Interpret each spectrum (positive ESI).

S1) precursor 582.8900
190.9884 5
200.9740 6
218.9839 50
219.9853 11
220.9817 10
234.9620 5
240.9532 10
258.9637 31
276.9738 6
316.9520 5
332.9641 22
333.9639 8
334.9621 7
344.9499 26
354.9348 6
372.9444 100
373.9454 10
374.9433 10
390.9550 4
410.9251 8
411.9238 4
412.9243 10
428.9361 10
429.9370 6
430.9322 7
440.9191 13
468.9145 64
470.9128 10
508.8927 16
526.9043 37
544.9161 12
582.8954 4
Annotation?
Likely inorganic or metal-containing ion. Confidence 0.80. Observed at 0.6 min.

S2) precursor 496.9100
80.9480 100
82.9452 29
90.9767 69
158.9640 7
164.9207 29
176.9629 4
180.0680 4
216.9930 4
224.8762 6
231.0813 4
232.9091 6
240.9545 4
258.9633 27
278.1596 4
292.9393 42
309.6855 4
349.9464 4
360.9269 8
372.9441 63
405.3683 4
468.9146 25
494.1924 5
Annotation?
Likely inorganic or metal-containing ion. Confidence 0.80. Observed at 0.6 min.

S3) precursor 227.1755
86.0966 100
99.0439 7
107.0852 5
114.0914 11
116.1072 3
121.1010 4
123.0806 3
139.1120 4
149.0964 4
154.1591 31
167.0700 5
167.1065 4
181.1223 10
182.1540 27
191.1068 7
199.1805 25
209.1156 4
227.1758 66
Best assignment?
Likely formula C12H22N2O2 ([M+H]+, ion C12H23N2O2+). Likely class: Carboxylic acids and derivatives. Confidence 0.72. Observed at 5.6 min.
Peak formulas, by exact mass: m/z 86.0966 C5H12N+; m/z 99.0439 C5H7O2+; m/z 107.0852 C8H11+; m/z 114.0914 C6H12NO+; m/z 154.1591 C10H20N+ loss of C2H3NO2; m/z 181.1223 C11H17O2+ loss of CH6N2; m/z 182.1540 C11H20NO+ loss of CH3NO; m/z 199.1805 C11H23N2O+ loss of CO; m/z 227.1758 precursor
Chance of each structure for C12H22N2O2 [M+H]+: Cyclo(L-leucyl-leucyl), CC(C)CC1NC(=O)C(CC(C)C)NC1=O 0.44; Cyclo-(Leu-Ile), CCC(C)C1N=C(O)C(CC(C)C)N=C1O 0.10; cyclo(L-isoleucyl-isoleucyl), CCC(C)C1NC(=O)C(C(C)CC)NC1=O 0.06; not listed 0.40

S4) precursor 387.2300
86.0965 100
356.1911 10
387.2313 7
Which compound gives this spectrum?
Fragments with one fitting formula: 86.0965 C5H12N+. Ranked ion formulas (unconfirmed): C19H35N2O4S+ (score 0.09, explains 84%). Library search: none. Observed at 7.9 min.

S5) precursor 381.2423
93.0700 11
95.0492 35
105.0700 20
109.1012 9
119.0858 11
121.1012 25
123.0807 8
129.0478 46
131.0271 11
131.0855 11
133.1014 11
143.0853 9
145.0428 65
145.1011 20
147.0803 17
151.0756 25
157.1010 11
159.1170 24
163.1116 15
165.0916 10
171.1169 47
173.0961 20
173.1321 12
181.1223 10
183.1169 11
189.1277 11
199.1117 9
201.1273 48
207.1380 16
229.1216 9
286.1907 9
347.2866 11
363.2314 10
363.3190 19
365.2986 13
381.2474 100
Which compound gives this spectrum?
Ion formula probably C25H33O3+. Confidence 0.61. Observed at 10.5 min.
Peak formulas, by exact mass: m/z 93.0700 C7H9+; m/z 95.0492 C6H7O+; m/z 105.0700 C8H9+; m/z 109.1012 C8H13+; m/z 119.0858 C9H11+; m/z 121.1012 C9H13+; m/z 123.0807 C8H11O+; m/z 131.0855 C10H11+; m/z 133.1014 C10H13+; m/z 143.0853 C11H11+; m/z 147.0803 C10H11O+; m/z 151.0756 C9H11O2+; m/z 157.1010 C12H13+; m/z 159.1170 C12H15+; m/z 163.1116 C11H15O+; m/z 165.0916 C10H13O2+; m/z 171.1169 C13H15+; m/z 173.0961 C12H13O+; m/z 173.1321 C13H17+; m/z 181.1223 C11H17O2+; m/z 183.1169 C14H15+; m/z 189.1277 C13H17O+; m/z 199.1117 C14H15O+; m/z 201.1273 C14H17O+; m/z 207.1380 C13H19O2+; m/z 229.1216 C15H17O2+; m/z 363.2314 C25H31O2+ loss of H2O

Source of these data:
Source given for the study: environmental samples
MS platform: Q Exactive
This injection: extract: PPL solid-phase extraction, methanol elution; method: C18 reverse phase, positive ESI, Q Exactive; latitude and longitude as deposited: 34.85 N, 121.56 W; material: seawater dissolved organic matter
Study: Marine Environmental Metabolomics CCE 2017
